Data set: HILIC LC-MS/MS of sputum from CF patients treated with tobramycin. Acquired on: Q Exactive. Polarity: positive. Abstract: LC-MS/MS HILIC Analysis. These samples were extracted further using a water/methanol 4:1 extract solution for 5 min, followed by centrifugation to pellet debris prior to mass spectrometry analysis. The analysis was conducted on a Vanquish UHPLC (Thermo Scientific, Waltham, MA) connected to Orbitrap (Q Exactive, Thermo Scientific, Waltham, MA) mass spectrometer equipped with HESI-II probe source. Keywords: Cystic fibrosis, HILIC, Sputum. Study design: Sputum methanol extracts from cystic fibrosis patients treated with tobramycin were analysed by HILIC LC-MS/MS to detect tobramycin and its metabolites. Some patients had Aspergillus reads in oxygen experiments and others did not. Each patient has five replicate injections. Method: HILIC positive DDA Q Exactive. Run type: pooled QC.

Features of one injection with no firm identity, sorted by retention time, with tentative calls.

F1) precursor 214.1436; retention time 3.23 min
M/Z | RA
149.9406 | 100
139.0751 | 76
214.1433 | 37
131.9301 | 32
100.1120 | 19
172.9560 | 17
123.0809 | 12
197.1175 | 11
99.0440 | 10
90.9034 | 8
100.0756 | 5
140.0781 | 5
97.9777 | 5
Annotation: Best ion formula, uncertain: C11H20NO3+. This spectrum alone may not be enough to confirm it.

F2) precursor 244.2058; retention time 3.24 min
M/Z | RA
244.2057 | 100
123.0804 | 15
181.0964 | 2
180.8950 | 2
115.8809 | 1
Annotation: Best ion formula, uncertain: C17H26N+.

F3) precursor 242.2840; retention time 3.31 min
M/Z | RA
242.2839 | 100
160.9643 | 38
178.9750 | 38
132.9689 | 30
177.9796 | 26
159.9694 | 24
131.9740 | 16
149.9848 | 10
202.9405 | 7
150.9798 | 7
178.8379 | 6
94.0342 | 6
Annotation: Reads as inorganic or metal-containing ion. Estimated probability 0.80.

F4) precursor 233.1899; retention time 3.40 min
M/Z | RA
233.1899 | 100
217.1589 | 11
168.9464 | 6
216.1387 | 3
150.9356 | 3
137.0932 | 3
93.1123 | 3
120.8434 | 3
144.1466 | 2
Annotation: The ion is C16H25O+. This scan alone may not settle the call.

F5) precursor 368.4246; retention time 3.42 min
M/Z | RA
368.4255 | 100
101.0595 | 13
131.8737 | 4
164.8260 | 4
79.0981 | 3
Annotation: Best ion formula, uncertain: C25H54N+.

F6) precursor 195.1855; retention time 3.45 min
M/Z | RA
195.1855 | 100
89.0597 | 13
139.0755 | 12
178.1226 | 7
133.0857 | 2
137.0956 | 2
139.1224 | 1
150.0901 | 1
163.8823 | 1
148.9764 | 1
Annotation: Neutral losses: C4H8 to 139.1224. Low-mass fragments fit 139.1224 C8H15N2+. No formula scored well. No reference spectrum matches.

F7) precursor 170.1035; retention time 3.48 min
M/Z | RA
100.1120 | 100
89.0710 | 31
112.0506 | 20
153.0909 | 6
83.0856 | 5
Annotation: Low-mass fragments fit 112.0506 C4H6N3O+, 100.1120 C6H14N+, 89.0710 C3H9N2O+. No formula scored well. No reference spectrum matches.

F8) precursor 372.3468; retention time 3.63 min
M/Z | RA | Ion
283.2626 | 100 | C18H35O2+ (C4H11NO lost)
284.2662 | 34 | 
372.3470 | 27 | C22H46NO3+ precursor
261.1664 | 6 | 
Annotation: Likely 2-hexadecanoyloxyethyl-(2-hydroxyethyl)-dimethylazanium, CCCCCCCCCCCCCCCC(=O)OCC[N+](C)(C)CCO or a close isomer (C22H46NO3, [M]+). Estimated probability 0.82.
Possible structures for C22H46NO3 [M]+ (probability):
2-hexadecanoyloxyethyl-(2-hydroxyethyl)-dimethylazanium, CCCCCCCCCCCCCCCC(=O)OCC[N+](C)(C)CCO: 0.82
something else: 0.18

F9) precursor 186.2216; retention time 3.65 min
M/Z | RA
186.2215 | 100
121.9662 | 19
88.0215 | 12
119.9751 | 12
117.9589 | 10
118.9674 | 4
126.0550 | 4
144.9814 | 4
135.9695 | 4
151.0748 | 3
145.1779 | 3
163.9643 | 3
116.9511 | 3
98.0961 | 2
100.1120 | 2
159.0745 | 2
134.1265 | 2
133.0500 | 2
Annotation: Best ion formula, uncertain: C12H28N+. This scan alone may not settle the call.

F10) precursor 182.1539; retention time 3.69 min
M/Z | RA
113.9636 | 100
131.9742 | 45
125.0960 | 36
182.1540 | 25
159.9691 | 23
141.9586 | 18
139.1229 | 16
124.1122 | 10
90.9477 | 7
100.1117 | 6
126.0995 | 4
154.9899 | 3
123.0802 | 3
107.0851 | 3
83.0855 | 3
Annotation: Best ion formula, uncertain: C11H20NO+. Some main peaks are unassigned, so the spectrum may be mixed.

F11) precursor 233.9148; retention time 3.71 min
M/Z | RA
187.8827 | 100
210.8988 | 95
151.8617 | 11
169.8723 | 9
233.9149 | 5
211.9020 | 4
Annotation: Reads as inorganic or metal-containing ion. Estimated probability 0.80.

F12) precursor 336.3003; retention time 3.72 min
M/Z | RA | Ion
336.3006 | 100 | C20H38N3O+ precursor
319.2731 | 29 | C20H35N2O+ (NH3 lost)
320.2772 | 10 | 
319.2397 | 3 | 
319.2220 | 2 | 
98.0716 | 2 | C4H8N3+
293.7412 | 2 | 
115.9501 | 2 | 
82.0023 | 2 | 
Annotation: Best ion formula, uncertain: C20H38N3O+. Estimated probability 0.68.

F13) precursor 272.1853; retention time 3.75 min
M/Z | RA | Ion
272.1852 | 100 | C14H26NO4+ precursor
123.1167 | 33 | C9H15+
230.1401 | 8 | 
115.0388 | 8 | C5H7O3+
109.9694 | 6 | 
93.0124 | 5 | 
Annotation: Best ion formula, uncertain: C14H26NO4+. Estimated probability 0.71.

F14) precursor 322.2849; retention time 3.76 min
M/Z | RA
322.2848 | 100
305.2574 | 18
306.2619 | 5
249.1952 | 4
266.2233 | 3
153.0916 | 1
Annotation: Best ion formula, uncertain: C19H36N3O+.

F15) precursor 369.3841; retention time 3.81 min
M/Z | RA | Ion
324.3257 | 100 | C21H42NO+ (C2H7N lost)
369.3839 | 55 | C23H49N2O+ precursor
325.3290 | 35 | 
Annotation: Likely Stearamidopropyl dimethylamine, CCCCCCCCCCCCCCCCCC(=O)NCCCN(C)C or a close isomer (C23H48N2O, [M+H]+). Class: Fatty Acyls. Estimated probability 0.80.
Possible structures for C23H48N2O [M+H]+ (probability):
Stearamidopropyl dimethylamine, CCCCCCCCCCCCCCCCCC(=O)NCCCN(C)C: 0.80
something else: 0.20

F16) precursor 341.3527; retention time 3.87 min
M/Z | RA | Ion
296.2941 | 100 | C19H38NO+ (C2H7N lost)
341.3525 | 54 | C21H45N2O+ precursor
297.2975 | 31 | 
86.0964 | 4 | 
295.8912 | 3 | 
Annotation: Likely N-[3-(dimethylamino)propyl]hexadecanamide, CCCCCCCCCCCCCCCC(=O)NCCCN(C)C or a close isomer (C21H44N2O, [M+H]+). Class: Fatty Acyls. Estimated probability 0.71.
Possible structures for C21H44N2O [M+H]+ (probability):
N-[3-(dimethylamino)propyl]hexadecanamide, CCCCCCCCCCCCCCCC(=O)NCCCN(C)C: 0.71
something else: 0.29
